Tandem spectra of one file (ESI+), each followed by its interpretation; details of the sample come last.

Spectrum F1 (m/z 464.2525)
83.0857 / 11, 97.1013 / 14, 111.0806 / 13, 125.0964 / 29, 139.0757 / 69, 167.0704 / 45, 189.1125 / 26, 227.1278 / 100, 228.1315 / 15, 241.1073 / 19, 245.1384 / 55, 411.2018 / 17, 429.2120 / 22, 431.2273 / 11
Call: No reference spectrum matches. No formula scored well. Small ions: 167.0704 C9H11O3+, 139.0757 C8H11O2+, 125.0964 C8H13O+, 111.0806 C7H11O+, 97.1013 C7H13+, 83.0857 C6H11+. RT = 217 s

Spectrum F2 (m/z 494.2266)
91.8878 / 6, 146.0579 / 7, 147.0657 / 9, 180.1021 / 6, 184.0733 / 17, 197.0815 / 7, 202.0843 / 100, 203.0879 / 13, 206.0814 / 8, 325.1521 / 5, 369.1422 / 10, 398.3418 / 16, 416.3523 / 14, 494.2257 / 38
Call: Tentative composition C25H33N3NaO6+. Another ion of the same compound would help confirm this. RT = 206 s.
Peaks: 146.0579 C7H9NNaO+ | 147.0657 C6H11O4+ | 180.1021 C10H14NO2+ | 184.0733 C10H11NNaO+ | 197.0815 C10H13O4+ | 202.0843 C10H13NNaO2+ | 206.0814 C11H12NO3+ | 325.1521 C17H22N2NaO3+ | 369.1422 C18H22N2NaO5+ | 494.2257 C25H33N3NaO6+ precursor

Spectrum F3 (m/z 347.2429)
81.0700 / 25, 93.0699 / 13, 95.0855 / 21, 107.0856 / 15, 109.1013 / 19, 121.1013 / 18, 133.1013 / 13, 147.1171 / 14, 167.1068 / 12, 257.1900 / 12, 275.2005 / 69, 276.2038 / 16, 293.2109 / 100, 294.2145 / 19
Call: C18H35O6+; most likely C18H34O6 as [M+H]+. No structure assigned. Class: Fatty Acyls. RT = 228 s.
Peaks: 81.0700 C6H9+ | 93.0699 C7H9+ | 95.0855 C7H11+ | 107.0856 C8H11+ | 109.1013 C8H13+ | 121.1013 C9H13+ | 133.1013 C10H13+ | 147.1171 C11H15+ | 167.1068 C10H15O2+ | 257.1900 C18H25O+ loss of H10O5 | 275.2005 C18H27O2+ loss of H8O4 | 293.2109 C18H29O3+ loss of 3 H2O
Candidates for C18H34O6 [M+H]+, with the chance of each: Phloionic acid, O=C(O)CCCCCCCC(O)C(O)CCCCCCCC(=O)O (30%) | something else (70%)

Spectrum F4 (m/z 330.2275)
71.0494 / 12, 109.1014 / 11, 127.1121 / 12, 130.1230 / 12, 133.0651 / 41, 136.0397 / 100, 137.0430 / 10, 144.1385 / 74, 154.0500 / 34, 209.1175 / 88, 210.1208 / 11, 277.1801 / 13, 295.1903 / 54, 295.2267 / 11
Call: Tentative composition C17H32NO5+. RT = 215 s.
Peaks: 71.0494 C4H7O+ | 109.1014 C8H13+ | 127.1121 C8H15O+ | 133.0651 C9H9O+ | 154.0500 C7H8NO3+ | 277.1801 C17H25O3+ loss of 2 H2O + NH3 | 295.1903 C17H27O4+ loss of H2O + NH3

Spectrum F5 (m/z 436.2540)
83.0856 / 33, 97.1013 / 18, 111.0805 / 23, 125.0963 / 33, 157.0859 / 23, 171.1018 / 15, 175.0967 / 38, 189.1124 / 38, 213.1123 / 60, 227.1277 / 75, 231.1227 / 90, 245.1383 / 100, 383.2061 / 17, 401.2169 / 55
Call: Tentative composition C20H38NO9+. RT = 229 s.
Peaks: 83.0856 C6H11+ | 97.1013 C7H13+ | 111.0805 C7H11O+ | 125.0963 C8H13O+ | 157.0859 C8H13O3+ | 171.1018 C9H15O3+ | 175.0967 C8H15O4+ | 189.1124 C9H17O4+ | 213.1123 C11H17O4+ | 227.1277 C12H19O4+ | 231.1227 C11H19O5+ | 245.1383 C12H21O5+ | 383.2061 C20H31O7+ loss of 2 H2O + NH3 | 401.2169 C20H33O8+ loss of H2O + NH3

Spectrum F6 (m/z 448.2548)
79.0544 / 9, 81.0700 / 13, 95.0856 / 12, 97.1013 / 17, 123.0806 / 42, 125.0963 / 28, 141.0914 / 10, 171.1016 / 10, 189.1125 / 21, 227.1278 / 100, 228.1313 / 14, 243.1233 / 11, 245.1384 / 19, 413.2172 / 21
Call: Tentative composition C21H38NO9+. RT = 233 s.
Peaks: 79.0544 C6H7+ | 81.0700 C6H9+ | 95.0856 C7H11+ | 97.1013 C7H13+ | 123.0806 C8H11O+ | 125.0963 C8H13O+ | 141.0914 C8H13O2+ | 171.1016 C9H15O3+ | 189.1125 C9H17O4+ | 227.1278 C12H19O4+ | 243.1233 C12H19O5+ | 245.1384 C12H21O5+ | 413.2172 C21H33O8+ loss of H2O + NH3

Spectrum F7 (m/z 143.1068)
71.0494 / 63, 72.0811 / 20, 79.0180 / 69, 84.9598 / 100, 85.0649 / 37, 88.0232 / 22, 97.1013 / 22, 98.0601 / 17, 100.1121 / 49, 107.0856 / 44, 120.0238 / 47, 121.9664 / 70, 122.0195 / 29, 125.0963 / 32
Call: Tentative composition C8H15O2+. Some main peaks are unassigned, so the spectrum may be mixed. RT = 231 s

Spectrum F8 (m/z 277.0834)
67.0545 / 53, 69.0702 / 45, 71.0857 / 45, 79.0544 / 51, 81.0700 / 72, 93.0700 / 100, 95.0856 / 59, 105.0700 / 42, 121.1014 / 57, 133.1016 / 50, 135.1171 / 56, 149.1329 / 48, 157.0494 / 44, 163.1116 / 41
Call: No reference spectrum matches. Candidate ion formulas, none certain: C11H18O6P+ 0.51. Top candidate: [M+H]+ of C11H17O6P. Under C11H18O6P+: main product ions: 135.1171 C10H15+, 133.1016 C10H13+, 121.1014 C9H13+, 105.0700 C8H9+, 95.0856 C7H11+, 93.0700 C7H9+, 81.0700 C6H9+, 79.0544 C6H7+, 71.0857 C5H11+, 69.0702 C5H9+, 67.0545 C5H7+. RT = 230 s

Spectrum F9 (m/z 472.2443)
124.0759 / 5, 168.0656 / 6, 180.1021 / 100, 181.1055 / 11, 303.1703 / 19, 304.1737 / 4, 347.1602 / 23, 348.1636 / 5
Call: Tentative composition C25H34N3O6+. A better scan would help confirm this. RT = 205 s.
Peaks: 124.0759 C7H10NO+ | 168.0656 C8H10NO3+ | 180.1021 C10H14NO2+ | 303.1703 C17H23N2O3+ | 347.1602 C18H23N2O5+

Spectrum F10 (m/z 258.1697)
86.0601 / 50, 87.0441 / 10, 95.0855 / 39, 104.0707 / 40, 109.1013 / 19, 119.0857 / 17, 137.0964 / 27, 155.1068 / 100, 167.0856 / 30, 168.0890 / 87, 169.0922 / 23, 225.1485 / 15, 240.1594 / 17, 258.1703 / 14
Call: C13H24NO4+; most likely C13H23NO4 as [M+H]+. No structure assigned. RT = 201 s.
Peaks: 86.0601 C4H8NO+ | 87.0441 C4H7O2+ | 95.0855 C7H11+ | 104.0707 C4H10NO2+ | 109.1013 C8H13+ | 119.0857 C9H11+ | 137.0964 C9H13O+ | 155.1068 C9H15O2+ | 240.1594 C13H22NO3+ loss of H2O | 258.1703 C13H24NO4+ precursor

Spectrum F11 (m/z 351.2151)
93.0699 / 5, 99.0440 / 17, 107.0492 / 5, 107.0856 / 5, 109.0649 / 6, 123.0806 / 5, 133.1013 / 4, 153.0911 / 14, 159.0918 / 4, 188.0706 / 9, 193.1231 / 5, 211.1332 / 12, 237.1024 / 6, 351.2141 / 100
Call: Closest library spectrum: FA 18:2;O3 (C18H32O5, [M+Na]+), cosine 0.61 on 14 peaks; too weak to name it. No formula scored well. Small ions: 159.0918 C10H11N2+, 153.0911 C9H13O2+, 133.1013 C10H13+, 123.0806 C8H11O+, 109.0649 C7H9O+, 107.0856 C8H11+, 107.0492 C7H7O+, 99.0440 C5H7O2+, 93.0699 C7H9+. Possible markers: 159.0918 (tryptophan immonium). RT = 207 s

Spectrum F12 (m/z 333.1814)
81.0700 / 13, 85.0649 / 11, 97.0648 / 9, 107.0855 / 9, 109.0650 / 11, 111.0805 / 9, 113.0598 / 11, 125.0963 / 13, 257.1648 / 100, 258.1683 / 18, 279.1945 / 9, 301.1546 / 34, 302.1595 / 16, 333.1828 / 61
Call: C18H25N2O4+; most likely C18H24N2O4 as [M+H]+. No structure assigned. A better scan would help confirm this. RT = 211 s.
Peaks: 81.0700 C6H9+ | 85.0649 C5H9O+ | 97.0648 C6H9O+ | 107.0855 C8H11+ | 109.0650 C7H9O+ | 111.0805 C7H11O+ | 113.0598 C6H9O2+ | 125.0963 C8H13O+ | 257.1648 C16H21N2O+ loss of C2H4O3 | 301.1546 C17H21N2O3+ loss of CH4O | 333.1828 C18H25N2O4+ precursor

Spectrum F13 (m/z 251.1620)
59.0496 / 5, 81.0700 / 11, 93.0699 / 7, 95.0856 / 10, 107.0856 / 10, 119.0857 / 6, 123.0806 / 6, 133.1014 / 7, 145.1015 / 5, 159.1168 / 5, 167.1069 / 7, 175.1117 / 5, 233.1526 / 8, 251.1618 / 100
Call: Tentative composition C13H24NaO3+. A better scan would help confirm this. RT = 225 s.
Peaks: 59.0496 C3H7O+ | 81.0700 C6H9+ | 93.0699 C7H9+ | 95.0856 C7H11+ | 107.0856 C8H11+ | 119.0857 C9H11+ | 123.0806 C8H11O+ | 133.1014 C10H13+ | 145.1015 C11H13+ | 159.1168 C12H15+ loss of CH9NaO3 | 167.1069 C10H15O2+ loss of C3H9NaO | 251.1618 C13H24NaO3+ precursor

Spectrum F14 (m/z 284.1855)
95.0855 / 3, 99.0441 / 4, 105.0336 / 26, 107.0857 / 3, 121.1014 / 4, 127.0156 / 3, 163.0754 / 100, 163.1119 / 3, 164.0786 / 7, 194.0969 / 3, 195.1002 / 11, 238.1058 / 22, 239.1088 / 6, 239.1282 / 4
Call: Tentative composition C15H26NO4+. A better scan would help confirm this. Some main peaks are unassigned, so the spectrum may be mixed. RT = 230 s

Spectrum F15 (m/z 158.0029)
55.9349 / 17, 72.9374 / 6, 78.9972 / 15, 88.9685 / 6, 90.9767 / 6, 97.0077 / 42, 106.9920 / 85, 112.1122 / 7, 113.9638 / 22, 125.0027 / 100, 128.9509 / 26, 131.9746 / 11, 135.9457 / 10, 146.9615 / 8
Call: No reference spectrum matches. No formula scored well. RT = 208 s

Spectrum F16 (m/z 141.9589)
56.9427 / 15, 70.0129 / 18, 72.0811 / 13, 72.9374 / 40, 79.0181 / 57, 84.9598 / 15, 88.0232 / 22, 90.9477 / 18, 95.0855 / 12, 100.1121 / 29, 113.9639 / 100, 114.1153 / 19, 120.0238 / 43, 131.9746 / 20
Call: Reads as iron adduct ion (FeC3H4NO2+). RT = 214 s

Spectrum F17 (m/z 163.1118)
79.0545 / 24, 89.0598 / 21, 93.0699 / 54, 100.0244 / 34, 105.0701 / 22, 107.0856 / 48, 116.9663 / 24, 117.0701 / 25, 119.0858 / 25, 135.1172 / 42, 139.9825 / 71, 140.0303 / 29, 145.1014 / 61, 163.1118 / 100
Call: Ion formula C11H15O+; adduct and structure open. RT = 213 s.
Peaks: 79.0545 C6H7+ loss of C5H8O | 93.0699 C7H9+ loss of C4H6O | 105.0701 C8H9+ loss of C3H6O | 107.0856 C8H11+ loss of C3H4O | 117.0701 C9H9+ loss of C2H6O | 119.0858 C9H11+ loss of C2H4O | 135.1172 C10H15+ loss of CO | 145.1014 C11H13+ loss of H2O | 163.1118 C11H15O+ precursor

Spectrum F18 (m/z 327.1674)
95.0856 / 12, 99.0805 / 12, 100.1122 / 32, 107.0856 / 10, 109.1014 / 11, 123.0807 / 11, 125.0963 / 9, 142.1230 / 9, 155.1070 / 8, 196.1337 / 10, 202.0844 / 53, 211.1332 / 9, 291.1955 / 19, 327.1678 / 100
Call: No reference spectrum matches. No formula scored well. Small ions: 155.1070 C9H15O2+, 142.1230 C8H16NO+, 125.0963 C8H13O+, 123.0807 C8H11O+, 109.1014 C8H13+, 107.0856 C8H11+, 100.1122 C6H14N+, 99.0805 C6H11O+, 95.0856 C7H11+. RT = 214 s

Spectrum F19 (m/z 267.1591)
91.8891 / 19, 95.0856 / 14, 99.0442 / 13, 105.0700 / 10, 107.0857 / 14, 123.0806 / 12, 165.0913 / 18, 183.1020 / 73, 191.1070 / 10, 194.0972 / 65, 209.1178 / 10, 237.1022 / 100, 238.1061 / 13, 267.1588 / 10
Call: Ion formula C15H23O4+; adduct and structure open. RT = 217 s

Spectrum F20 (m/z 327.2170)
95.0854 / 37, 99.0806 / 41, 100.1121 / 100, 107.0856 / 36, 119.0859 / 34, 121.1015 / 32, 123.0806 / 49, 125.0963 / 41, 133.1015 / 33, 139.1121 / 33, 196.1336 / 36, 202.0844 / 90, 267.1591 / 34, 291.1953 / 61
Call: C18H31O5+; most likely C18H30O5 as [M+H]+. No structure assigned. A better scan would help confirm this. RT = 215 s.
Peaks: 95.0854 C7H11+ | 99.0806 C6H11O+ | 107.0856 C8H11+ | 119.0859 C9H11+ | 121.1015 C9H13+ | 123.0806 C8H11O+ | 125.0963 C8H13O+ | 133.1015 C10H13+ | 139.1121 C9H15O+ | 267.1591 C15H23O4+ loss of C3H8O | 291.1953 C18H27O3+ loss of 2 H2O

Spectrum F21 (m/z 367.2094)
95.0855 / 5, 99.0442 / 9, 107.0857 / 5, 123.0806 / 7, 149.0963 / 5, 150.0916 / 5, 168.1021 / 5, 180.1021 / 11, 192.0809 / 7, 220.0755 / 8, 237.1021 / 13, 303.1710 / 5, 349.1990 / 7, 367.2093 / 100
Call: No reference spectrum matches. No formula scored well. Neutral losses: H2O to 349.1990. Small ions: 168.1021 C9H14NO2+, 150.0916 C9H12NO+, 149.0963 C10H13O+, 123.0806 C8H11O+, 107.0857 C8H11+, 99.0442 C5H7O2+, 95.0855 C7H11+. RT = 200 s

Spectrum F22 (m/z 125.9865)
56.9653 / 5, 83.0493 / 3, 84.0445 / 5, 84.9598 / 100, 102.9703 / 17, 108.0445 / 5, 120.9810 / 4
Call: Reads as calcium adduct ion (CaC3H4NO2+). RT = 209 s

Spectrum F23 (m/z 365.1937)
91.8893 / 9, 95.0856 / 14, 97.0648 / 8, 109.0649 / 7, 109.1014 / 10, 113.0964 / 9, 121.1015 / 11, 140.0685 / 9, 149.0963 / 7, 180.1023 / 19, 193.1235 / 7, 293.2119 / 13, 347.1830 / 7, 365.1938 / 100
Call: C18H30NaO6+; most likely C18H30O6 as [M+Na]+. No structure assigned. Another ion of the same compound would help confirm this. RT = 215 s.
Peaks: 95.0856 C7H11+ | 97.0648 C6H9O+ | 109.0649 C7H9O+ | 109.1014 C8H13+ | 113.0964 C7H13O+ | 121.1015 C9H13+ | 149.0963 C10H13O+ | 193.1235 C12H17O2+ | 347.1830 C18H28NaO5+ loss of H2O | 365.1938 C18H30NaO6+ precursor

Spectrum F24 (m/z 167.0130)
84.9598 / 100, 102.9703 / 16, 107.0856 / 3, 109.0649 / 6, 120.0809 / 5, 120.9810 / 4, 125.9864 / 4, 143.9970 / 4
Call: Reads as calcium adduct ion (CaC5H7N2O2+). RT = 211 s

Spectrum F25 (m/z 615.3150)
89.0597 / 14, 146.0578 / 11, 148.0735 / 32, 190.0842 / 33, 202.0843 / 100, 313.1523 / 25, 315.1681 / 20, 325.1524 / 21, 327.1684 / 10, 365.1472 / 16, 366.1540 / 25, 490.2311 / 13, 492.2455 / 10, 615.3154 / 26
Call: [M+Na]+ of C33H44N4O6; best candidate, uncertain: Urobilinogen, CCC1=C(C)C(Cc2[nH]c(Cc3[nH]c(CC4NC(=O)C(C)=C4CC)c(C)c3CCC(=O)O)c(CCC(=O)O)c2C)NC1=O. Class: Tetrapyrroles and derivatives. RT = 202 s.
Peaks: 146.0578 C7H9NNaO+ | 148.0735 C7H11NNaO+ | 190.0842 C9H13NNaO2+ | 202.0843 C10H13NNaO2+ | 313.1523 C16H22N2NaO3+ | 315.1681 C16H24N2NaO3+ | 325.1524 C17H22N2NaO3+ | 327.1684 C17H24N2NaO3+ | 365.1472 C19H22N2NaO4+ | 366.1540 C16H22N4O6+• | 490.2311 C26H33N3NaO5+ | 615.3154 C33H44N4NaO6+ precursor
Candidates for C33H44N4O6 [M+Na]+, with the chance of each: Urobilinogen, CCC1=C(C)C(Cc2[nH]c(Cc3[nH]c(CC4NC(=O)C(C)=C4CC)c(C)c3CCC(=O)O)c(CCC(=O)O)c2C)NC1=O (63%) | CCC1=C(C)C(Cc2[nH]c(Cc3[nH]c(CC4NC(=O)C(CC)=C4C)c(C)c3CCC(=O)O)c(CCC(=O)O)c2C)NC1=O (4%) | something else (33%)

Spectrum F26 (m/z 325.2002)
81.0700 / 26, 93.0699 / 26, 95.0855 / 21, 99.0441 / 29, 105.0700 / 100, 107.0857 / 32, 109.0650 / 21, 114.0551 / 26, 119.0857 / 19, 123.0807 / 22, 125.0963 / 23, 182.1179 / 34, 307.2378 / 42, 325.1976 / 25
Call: Tentative composition C18H29O5+. A better scan would help confirm this. RT = 203 s.
Peaks: 81.0700 C6H9+ | 93.0699 C7H9+ | 95.0855 C7H11+ | 99.0441 C5H7O2+ | 105.0700 C8H9+ | 107.0857 C8H11+ | 109.0650 C7H9O+ | 119.0857 C9H11+ | 123.0807 C8H11O+ | 125.0963 C8H13O+ | 325.1976 C18H29O5+ precursor

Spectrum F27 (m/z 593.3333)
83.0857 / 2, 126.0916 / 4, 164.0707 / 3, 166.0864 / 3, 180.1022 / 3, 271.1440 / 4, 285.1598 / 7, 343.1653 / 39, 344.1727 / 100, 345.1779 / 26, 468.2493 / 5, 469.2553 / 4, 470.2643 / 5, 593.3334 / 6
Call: C33H45N4O6+; most likely C33H44N4O6 as [M+H]+. No structure assigned. Class: Tetrapyrroles and derivatives. RT = 203 s.
Peaks: 126.0916 C7H12NO+ | 285.1598 C17H21N2O2+ | 343.1653 C19H23N2O4+ | 344.1727 C19H24N2O4+• | 468.2493 C26H34N3O5+ | 470.2643 C26H36N3O5+ | 593.3334 C33H45N4O6+ precursor
Candidates for C33H44N4O6 [M+H]+, with the chance of each: CCC1=C(C)C(Cc2[nH]c(C=C3N=C(CC4NC(=O)C(C)C4CC)C(C)=C3CCC(=O)O)c(CCC(=O)O)c2C)NC1=O (in silico) (16%) | something else (84%)

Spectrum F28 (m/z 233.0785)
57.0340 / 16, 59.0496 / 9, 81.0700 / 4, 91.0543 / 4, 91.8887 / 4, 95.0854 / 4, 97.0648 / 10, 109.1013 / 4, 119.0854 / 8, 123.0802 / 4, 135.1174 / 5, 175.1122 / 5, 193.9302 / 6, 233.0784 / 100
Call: C11H14NaO4+; most likely C11H14O4 as [M+Na]+. No structure assigned. A better scan would help confirm this. RT = 207 s.
Peaks: 57.0340 C3H5O+ | 59.0496 C3H7O+ | 81.0700 C6H9+ | 91.0543 C7H7+ | 95.0854 C7H11+ | 97.0648 C6H9O+ | 109.1013 C8H13+ | 119.0854 C9H11+ | 123.0802 C8H11O+ | 233.0784 C11H14NaO4+ precursor
Candidates for C11H14O4 [M+Na]+, with the chance of each: Dimethyl carbate, COC(=O)C1C2C=CC(C2)C1C(=O)OC (34%) | something else (66%)

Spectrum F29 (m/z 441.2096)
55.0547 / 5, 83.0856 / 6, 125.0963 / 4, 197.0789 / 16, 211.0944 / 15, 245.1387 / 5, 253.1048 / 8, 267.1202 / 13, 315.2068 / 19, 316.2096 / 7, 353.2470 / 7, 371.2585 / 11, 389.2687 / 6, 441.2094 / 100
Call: Ion formula C20H34NaO9+; adduct and structure open. Class: Glycerolipids. RT = 229 s.
Peaks: 55.0547 C4H7+ | 83.0856 C6H11+ | 125.0963 C8H13O+ | 197.0789 C8H14NaO4+ | 211.0944 C9H16NaO4+ | 245.1387 C12H21O5+ | 253.1048 C11H18NaO5+ | 267.1202 C12H20NaO5+ | 441.2094 C20H34NaO9+ precursor
